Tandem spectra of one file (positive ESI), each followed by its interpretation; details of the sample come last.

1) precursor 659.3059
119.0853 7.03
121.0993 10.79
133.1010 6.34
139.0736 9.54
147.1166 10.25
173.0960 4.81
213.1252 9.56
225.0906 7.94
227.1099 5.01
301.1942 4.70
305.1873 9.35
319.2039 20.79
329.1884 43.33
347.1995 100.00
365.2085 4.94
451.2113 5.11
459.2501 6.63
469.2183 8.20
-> Likely formula C35H46O12 ([M+H]+, ion C35H47O12+). Retention 8.1 min.
Fragment ions: 469.2183 C27H33O7+; 459.2501 C30H35O4+; 365.2085 C24H29O3+; 347.1995 C24H27O2+; 329.1884 C24H25O+; 319.2039 C23H27O+; 301.1942 C23H25+; 225.0906 C15H13O2+; 173.0960 C12H13O+; 147.1166 C11H15+; 119.0853 C9H11+
Candidates for C35H46O12 [M+H]+, with the chance of each: CC(=O)OC1C(=O)C2=C(C(=O)CC3C2(C)CCC(OC(=O)CC(=O)O)C3(C)C)C2(C)C(=O)CC(C(C)CC(=O)CC(C)C(=O)O)C12C, p=0.34; not listed, p=0.66

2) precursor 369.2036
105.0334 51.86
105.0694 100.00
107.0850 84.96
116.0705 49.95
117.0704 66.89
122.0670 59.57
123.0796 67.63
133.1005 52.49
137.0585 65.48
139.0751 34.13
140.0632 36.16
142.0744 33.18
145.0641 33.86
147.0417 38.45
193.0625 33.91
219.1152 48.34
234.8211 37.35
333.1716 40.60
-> Low-mass fragments fit 139.0751 C8H11O2+, 123.0796 C8H11O+, 116.0705 C5H10NO2+, 107.0850 C8H11+, 105.0694 C8H9+. No formula scored well. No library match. Retention 8.1 min.

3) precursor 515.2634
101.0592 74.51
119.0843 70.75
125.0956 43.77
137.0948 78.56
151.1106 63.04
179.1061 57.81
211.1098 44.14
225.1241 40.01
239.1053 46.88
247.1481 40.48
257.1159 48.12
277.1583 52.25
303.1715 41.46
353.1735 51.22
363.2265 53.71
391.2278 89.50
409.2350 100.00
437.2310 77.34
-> Ion formula probably C29H39O8+. Retention 8.2 min.
Fragment ions: 437.2310 C27H33O5+ (C2H6O3 lost); 409.2350 C26H33O4+; 353.1735 C22H25O4+; 277.1583 C20H21O+; 257.1159 C16H17O3+; 239.1053 C16H15O2+; 211.1098 C15H15O+; 179.1061 C11H15O2+; 151.1106 C10H15O+; 137.0948 C9H13O+; 125.0956 C8H13O+; 119.0843 C9H11+; 101.0592 C5H9O2+

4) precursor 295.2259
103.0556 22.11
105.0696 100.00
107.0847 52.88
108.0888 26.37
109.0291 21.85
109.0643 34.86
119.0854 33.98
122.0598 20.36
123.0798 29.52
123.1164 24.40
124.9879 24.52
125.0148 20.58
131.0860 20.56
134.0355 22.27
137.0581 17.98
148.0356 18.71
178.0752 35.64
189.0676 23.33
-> The ion is C18H31O3+. Retention 8.1 min.

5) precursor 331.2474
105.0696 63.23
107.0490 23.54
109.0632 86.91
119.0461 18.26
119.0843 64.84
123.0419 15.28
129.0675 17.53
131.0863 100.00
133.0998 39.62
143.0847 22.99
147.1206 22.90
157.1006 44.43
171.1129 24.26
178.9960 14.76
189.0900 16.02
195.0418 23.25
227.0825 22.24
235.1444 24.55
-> Ion formula probably C18H35O5+. Another ion of the same compound would help confirm this. Retention 8.1 min.

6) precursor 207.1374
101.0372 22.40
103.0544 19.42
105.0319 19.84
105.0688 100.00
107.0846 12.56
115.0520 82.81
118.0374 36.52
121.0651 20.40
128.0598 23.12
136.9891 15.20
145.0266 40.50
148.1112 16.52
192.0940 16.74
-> Likely formula C13H18O2 ([M+H]+, ion C13H19O2+). Some main peaks are unassigned, so the spectrum may be mixed. Retention 8.3 min.

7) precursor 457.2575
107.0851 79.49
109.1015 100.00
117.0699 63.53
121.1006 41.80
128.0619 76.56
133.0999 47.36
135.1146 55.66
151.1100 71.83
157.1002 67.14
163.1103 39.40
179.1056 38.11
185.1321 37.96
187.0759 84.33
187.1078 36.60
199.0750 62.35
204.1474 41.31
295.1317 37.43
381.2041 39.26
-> Low-mass fragments fit 157.1002 C12H13+, 117.0699 C9H9+, 107.0851 C8H11+. No formula scored well. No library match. Retention 8.1 min.

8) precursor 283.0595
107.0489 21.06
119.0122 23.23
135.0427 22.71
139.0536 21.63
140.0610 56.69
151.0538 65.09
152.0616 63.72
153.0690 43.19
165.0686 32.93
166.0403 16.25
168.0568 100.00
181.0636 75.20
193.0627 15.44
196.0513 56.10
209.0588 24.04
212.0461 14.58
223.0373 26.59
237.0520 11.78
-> Likely formula C16H10O5 ([M+H]+, ion C16H11O5+). Likely class: Anthracenes. Retention 8.1 min.
Fragment ions: 212.0461 C13H8O3+•; 209.0588 C14H9O2+ (C2H2O3 lost); 196.0513 C13H8O2+•; 181.0636 C13H9O+; 168.0568 C12H8O+•; 165.0686 C13H9+; 153.0690 C12H9+; 152.0616 C12H8+•; 151.0538 C12H7+; 140.0610 C11H8+•; 139.0536 C11H7+; 135.0427 C8H7O2+

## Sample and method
Source: Oldenlandia diffusa
Mass spectrometer: 6545 Q-TOF LC/MS
Preparation in this study: 50% ethanol extract; LC-Q-TOF (Agilent 6545), positive ion mode, data-dependent acquisition.
Extract: 50% ethanol
Material: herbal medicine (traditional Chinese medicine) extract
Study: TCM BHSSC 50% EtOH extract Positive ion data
Keywords: TCM, 50% EtOH extract
